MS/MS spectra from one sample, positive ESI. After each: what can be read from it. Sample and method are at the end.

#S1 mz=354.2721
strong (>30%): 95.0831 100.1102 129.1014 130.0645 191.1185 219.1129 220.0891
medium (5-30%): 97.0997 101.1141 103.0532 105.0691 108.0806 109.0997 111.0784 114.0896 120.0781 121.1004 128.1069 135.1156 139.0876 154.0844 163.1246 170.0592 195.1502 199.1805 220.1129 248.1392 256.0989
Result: Small ions: 139.0876 C7H11N2O+, 100.1102 C6H14N+, 97.0997 C7H13+. Tentative formulas, best first: C19H36N3O3+ (78% of fragment height). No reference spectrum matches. Elutes at 7.4 min.

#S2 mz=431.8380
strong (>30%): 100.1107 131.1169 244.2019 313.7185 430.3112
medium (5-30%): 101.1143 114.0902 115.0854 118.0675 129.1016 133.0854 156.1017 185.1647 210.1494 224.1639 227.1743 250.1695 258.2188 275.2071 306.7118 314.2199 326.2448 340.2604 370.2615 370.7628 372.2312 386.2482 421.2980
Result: Small ions: 115.0854 C5H11N2O+, 100.1107 C6H14N+. No confident formula. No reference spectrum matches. Elutes at 7.4 min.

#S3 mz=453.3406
strong (>30%): 100.1105 [C6H14N+] 118.0672 129.1027 [C6H13N2O+] 185.1635 [C10H21N2O+] 210.1492 [C12H20NO2+] 213.1595 326.2440 453.3445 [C24H45N4O4+ (precursor)]
medium (5-30%): 101.1143 102.0657 [C3H8N3O+] 104.0509 114.0902 [C6H12NO+] 115.0881 124.0805 128.1064 [C7H14NO+] 133.0852 142.0842 156.1014 196.1337 [C11H18NO2+] 199.1815 [C11H23N2O+] 211.1516 214.1652 224.1637 [C13H22NO2+] 227.1738 [C12H23N2O2+] 327.2458 340.2610 450.3211 451.8125
Result: Tentative composition C24H45N4O4+. (p = 0.55). Elutes at 7.7 min.

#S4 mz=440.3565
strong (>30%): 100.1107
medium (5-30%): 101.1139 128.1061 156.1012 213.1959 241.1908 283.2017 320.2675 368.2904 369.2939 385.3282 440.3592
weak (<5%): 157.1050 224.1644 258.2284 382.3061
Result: Small ions: 100.1107 C6H14N+. No confident formula. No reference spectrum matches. Elutes at 7.2 min.

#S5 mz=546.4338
strong (>30%): 100.1108 102.0661 124.0799 133.0854 156.1014
medium (5-30%): 114.0902 117.0904 [C6H13O2+] 128.1064 131.0694 [C6H11O3+] 142.0852 144.0766 146.0926 155.0975 166.0900 168.1067 177.1122 188.1028 199.1806 224.1647 [C13H22NO2+] 227.1748 241.1910 [C18H25+] 354.2752 368.2892 481.3741
weak (<5%): 101.1129 283.2017 [C20H27O+] 340.2604 355.2797
Result: Tentative composition C30H60NO7+. The call may need more than this one scan. (p = 0.52). Elutes at 8.1 min.

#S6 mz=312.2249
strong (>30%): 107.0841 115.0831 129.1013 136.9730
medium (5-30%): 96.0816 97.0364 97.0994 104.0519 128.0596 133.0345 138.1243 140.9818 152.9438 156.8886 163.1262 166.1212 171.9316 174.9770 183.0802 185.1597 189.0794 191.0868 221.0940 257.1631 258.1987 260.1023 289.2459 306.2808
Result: Small ions: 97.0994 C7H13+, 96.0816 C6H10N+. No confident formula. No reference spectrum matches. Elutes at 7.9 min.

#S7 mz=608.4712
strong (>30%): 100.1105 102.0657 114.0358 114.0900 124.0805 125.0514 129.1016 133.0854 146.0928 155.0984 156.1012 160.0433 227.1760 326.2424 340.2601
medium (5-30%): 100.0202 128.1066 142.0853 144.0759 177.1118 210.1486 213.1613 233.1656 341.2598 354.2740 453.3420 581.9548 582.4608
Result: Small ions: 100.1105 C6H14N+. No confident formula. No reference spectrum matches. Elutes at 6.9 min.

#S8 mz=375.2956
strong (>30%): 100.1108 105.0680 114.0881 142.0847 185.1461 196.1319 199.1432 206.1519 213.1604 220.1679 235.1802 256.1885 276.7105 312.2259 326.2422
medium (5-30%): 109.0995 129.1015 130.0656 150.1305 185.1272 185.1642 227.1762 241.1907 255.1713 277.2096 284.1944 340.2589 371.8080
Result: Neutral losses: H2O + NH3 to 340.2589. Small ions: 100.1108 C6H14N+. Tentative formulas, best first: C23H39N2O2+ (65% of fragment height). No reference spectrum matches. Elutes at 8.0 min.

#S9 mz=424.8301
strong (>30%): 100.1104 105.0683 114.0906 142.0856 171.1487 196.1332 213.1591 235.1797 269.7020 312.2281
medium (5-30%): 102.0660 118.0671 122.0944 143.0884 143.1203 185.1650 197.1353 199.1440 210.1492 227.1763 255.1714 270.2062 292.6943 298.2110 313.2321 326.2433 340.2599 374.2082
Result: Small ions: 100.1104 C6H14N+. No confident formula. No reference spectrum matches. Elutes at 8.3 min.

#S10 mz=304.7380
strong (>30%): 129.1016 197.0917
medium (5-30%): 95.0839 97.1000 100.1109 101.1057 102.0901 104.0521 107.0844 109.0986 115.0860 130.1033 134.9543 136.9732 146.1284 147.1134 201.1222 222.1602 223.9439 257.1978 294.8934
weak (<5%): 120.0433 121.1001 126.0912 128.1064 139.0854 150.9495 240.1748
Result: Small ions: 101.1057 C5H13N2+, 100.1109 C6H14N+, 97.1000 C7H13+. No confident formula. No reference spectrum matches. Elutes at 6.9 min.

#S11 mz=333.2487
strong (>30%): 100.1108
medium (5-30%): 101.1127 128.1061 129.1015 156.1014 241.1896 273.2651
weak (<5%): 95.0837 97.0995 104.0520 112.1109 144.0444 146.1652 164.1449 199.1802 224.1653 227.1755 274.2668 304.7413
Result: Small ions: 100.1108 C6H14N+. Tentative formulas, best first: C20H33N2O2+ (70% of fragment height). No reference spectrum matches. Elutes at 6.7 min.

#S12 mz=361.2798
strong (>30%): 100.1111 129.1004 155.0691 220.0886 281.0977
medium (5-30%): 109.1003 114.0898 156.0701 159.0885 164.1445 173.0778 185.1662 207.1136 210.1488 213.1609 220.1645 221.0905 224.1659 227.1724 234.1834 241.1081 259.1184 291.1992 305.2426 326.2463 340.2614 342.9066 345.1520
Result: Small ions: 100.1111 C6H14N+. No confident formula. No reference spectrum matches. Elutes at 7.6 min.

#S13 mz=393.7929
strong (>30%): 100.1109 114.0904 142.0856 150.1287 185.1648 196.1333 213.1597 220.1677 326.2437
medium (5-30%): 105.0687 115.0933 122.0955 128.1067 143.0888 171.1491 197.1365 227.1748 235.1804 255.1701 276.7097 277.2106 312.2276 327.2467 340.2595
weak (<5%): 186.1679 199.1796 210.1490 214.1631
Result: Small ions: 150.1287 C10H16N+, 100.1109 C6H14N+. No confident formula. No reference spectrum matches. Elutes at 8.6 min.

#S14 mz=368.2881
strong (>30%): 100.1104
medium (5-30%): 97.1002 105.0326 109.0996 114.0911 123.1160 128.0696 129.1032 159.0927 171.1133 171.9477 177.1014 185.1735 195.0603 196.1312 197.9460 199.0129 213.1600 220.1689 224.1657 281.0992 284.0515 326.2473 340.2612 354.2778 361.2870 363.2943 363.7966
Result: Small ions: 129.1032 C6H13N2O+, 100.1104 C6H14N+, 97.1002 C7H13+. Tentative formulas, best first: C20H38N3O3+ (63% of fragment height). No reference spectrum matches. Elutes at 7.7 min.

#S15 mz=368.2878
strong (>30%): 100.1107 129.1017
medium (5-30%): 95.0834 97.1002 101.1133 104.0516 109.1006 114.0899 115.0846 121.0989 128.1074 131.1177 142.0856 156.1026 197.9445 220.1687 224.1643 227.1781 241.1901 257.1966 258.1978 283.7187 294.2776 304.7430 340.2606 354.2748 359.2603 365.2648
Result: Small ions: 115.0846 C5H11N2O+, 100.1107 C6H14N+, 97.1002 C7H13+. Tentative formulas, best first: C20H38N3O3+ (87% of fragment height). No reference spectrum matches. Elutes at 6.8 min.

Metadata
Organism or sample type: Photorhabdus or Xenorhabdus
Instrument: impact
Preparation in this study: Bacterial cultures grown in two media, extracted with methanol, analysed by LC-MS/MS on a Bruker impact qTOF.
Material: bacterial culture extract
Extract: methanol
Method: Bruker impact qTOF LC-MS/MS
Study: PhotoXeno Thai screen
